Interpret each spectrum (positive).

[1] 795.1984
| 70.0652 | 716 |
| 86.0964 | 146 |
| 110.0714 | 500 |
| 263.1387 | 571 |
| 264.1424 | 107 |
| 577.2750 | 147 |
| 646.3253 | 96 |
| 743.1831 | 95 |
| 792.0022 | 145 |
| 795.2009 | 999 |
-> By mass alone: 110.0714 C5H8N3+, 86.0964 C5H12N+, 70.0652 C4H8N+. Commonly read as 110.0714 (histidine immonium), 86.0964 (leucine or isoleucine immonium), 70.0652 (proline immonium), though other structures fit. Formula: undetermined. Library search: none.

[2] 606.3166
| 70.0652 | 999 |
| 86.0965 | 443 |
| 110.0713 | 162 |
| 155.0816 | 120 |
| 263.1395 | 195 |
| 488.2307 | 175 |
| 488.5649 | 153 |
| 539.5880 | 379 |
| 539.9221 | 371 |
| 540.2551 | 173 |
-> By mass alone: 155.0816 C7H11N2O2+, 110.0713 C5H8N3+, 86.0965 C5H12N+, 70.0652 C4H8N+. Commonly read as 110.0713 (histidine immonium), 86.0965 (leucine or isoleucine immonium), 70.0652 (proline immonium), though other structures fit. Formula: undetermined. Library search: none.

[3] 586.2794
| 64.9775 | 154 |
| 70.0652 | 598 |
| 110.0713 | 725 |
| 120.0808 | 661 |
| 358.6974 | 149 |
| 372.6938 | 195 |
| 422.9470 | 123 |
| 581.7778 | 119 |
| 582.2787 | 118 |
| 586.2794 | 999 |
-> By mass alone: 120.0808 C8H10N+, 110.0713 C5H8N3+, 70.0652 C4H8N+. Commonly read as 120.0808 (phenylalanine immonium), 110.0713 (histidine immonium), 70.0652 (proline immonium), though other structures fit. Formula: undetermined. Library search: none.

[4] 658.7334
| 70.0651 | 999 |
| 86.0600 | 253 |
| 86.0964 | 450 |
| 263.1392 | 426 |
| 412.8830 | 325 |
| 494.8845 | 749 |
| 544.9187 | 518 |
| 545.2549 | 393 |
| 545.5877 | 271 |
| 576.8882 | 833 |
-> By mass alone: 86.0964 C5H12N+, 86.0600 C4H8NO+, 70.0651 C4H8N+. Commonly read as 86.0964 (leucine or isoleucine immonium), 70.0651 (proline immonium), though other structures fit. Formula: undetermined. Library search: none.

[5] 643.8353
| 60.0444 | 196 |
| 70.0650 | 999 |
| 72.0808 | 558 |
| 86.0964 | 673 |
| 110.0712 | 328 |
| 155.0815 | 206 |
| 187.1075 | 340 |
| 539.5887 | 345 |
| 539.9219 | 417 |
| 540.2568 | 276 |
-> By mass alone: 155.0815 C7H11N2O2+, 110.0712 C5H8N3+, 86.0964 C5H12N+, 72.0808 C4H10N+, 70.0650 C4H8N+, 60.0444 C2H6NO+. Commonly read as 110.0712 (histidine immonium), 86.0964 (leucine or isoleucine immonium), 70.0650 (proline immonium), though other structures fit. Formula: undetermined. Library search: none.

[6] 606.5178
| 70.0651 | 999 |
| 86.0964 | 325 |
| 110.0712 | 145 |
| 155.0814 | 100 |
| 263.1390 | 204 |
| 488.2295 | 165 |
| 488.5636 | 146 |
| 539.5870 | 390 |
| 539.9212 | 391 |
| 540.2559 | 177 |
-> By mass alone: 155.0814 C7H11N2O2+, 110.0712 C5H8N3+, 86.0964 C5H12N+, 70.0651 C4H8N+. Commonly read as 86.0964 (leucine or isoleucine immonium), 70.0651 (proline immonium), though other structures fit. Formula: undetermined. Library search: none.

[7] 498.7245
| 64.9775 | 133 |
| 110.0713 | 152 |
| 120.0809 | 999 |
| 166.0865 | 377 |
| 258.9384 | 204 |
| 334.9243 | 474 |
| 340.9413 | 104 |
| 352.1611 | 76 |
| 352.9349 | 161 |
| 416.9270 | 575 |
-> By mass alone: 166.0865 C9H12NO2+, 120.0809 C8H10N+, 110.0713 C5H8N3+. Commonly read as 120.0809 (phenylalanine immonium), 110.0713 (histidine immonium), though other structures fit. Formula: undetermined. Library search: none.

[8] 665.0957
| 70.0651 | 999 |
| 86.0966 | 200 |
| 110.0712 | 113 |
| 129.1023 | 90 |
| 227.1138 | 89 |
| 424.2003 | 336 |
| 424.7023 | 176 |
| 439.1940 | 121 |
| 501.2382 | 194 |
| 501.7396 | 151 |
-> By mass alone: 129.1023 C6H13N2O+, 110.0712 C5H8N3+, 86.0966 C5H12N+, 70.0651 C4H8N+. Commonly read as 86.0966 (leucine or isoleucine immonium), 70.0651 (proline immonium), though other structures fit. Formula: undetermined. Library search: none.

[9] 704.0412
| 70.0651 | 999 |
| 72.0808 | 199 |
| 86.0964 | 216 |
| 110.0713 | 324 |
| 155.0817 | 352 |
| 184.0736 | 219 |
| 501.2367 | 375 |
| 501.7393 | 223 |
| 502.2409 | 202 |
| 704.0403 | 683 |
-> By mass alone: 155.0817 C7H11N2O2+, 110.0713 C5H8N3+, 86.0964 C5H12N+, 72.0808 C4H10N+, 70.0651 C4H8N+. Commonly read as 110.0713 (histidine immonium), 70.0651 (proline immonium), though other structures fit. Formula: undetermined. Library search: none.

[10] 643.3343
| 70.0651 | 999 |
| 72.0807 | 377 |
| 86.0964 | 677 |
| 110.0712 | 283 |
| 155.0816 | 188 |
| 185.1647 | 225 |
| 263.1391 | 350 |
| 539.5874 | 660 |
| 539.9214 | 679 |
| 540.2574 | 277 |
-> By mass alone: 155.0816 C7H11N2O2+, 110.0712 C5H8N3+, 86.0964 C5H12N+, 72.0807 C4H10N+, 70.0651 C4H8N+. Commonly read as 110.0712 (histidine immonium), 86.0964 (leucine or isoleucine immonium), 70.0651 (proline immonium), though other structures fit. Formula: undetermined. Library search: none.

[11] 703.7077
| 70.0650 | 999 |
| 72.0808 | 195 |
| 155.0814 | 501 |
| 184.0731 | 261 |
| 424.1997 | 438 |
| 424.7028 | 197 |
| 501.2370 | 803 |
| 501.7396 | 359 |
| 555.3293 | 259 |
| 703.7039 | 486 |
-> By mass alone: 155.0814 C7H11N2O2+, 72.0808 C4H10N+, 70.0650 C4H8N+. Commonly read as 70.0650 (proline immonium), though other structures fit. Formula: undetermined. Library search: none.

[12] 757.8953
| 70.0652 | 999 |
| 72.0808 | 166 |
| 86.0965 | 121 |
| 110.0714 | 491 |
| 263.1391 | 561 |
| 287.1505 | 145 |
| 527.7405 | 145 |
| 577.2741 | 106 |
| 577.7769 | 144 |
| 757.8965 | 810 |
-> By mass alone: 110.0714 C5H8N3+, 86.0965 C5H12N+, 72.0808 C4H10N+, 70.0652 C4H8N+. Commonly read as 110.0714 (histidine immonium), 70.0652 (proline immonium), though other structures fit. Formula: undetermined. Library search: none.

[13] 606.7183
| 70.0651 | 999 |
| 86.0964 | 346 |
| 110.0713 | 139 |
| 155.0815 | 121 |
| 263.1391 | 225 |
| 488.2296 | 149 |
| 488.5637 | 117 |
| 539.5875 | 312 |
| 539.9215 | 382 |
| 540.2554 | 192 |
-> By mass alone: 155.0815 C7H11N2O2+, 110.0713 C5H8N3+, 86.0964 C5H12N+, 70.0651 C4H8N+. Commonly read as 86.0964 (leucine or isoleucine immonium), 70.0651 (proline immonium), though other structures fit. Formula: undetermined. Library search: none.

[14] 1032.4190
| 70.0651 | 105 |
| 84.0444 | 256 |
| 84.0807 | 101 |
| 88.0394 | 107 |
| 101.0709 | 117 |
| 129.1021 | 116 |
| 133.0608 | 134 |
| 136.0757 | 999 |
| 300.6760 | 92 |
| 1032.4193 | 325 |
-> By mass alone: 136.0757 C8H10NO+, 129.1021 C6H13N2O+, 101.0709 C4H9N2O+, 88.0394 C3H6NO2+, 84.0807 C5H10N+, 84.0444 C4H6NO+, 70.0651 C4H8N+. Commonly read as 136.0757 (tyrosine immonium), 84.0444 (glutamate or glutamine fragment), though other structures fit. Formula: undetermined. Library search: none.

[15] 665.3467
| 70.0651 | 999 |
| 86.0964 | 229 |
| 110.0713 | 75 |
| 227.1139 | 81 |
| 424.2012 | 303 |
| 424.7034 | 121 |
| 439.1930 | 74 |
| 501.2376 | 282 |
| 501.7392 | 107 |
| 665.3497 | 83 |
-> By mass alone: 110.0713 C5H8N3+, 86.0964 C5H12N+, 70.0651 C4H8N+. Commonly read as 86.0964 (leucine or isoleucine immonium), 70.0651 (proline immonium), though other structures fit. Formula: undetermined. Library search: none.
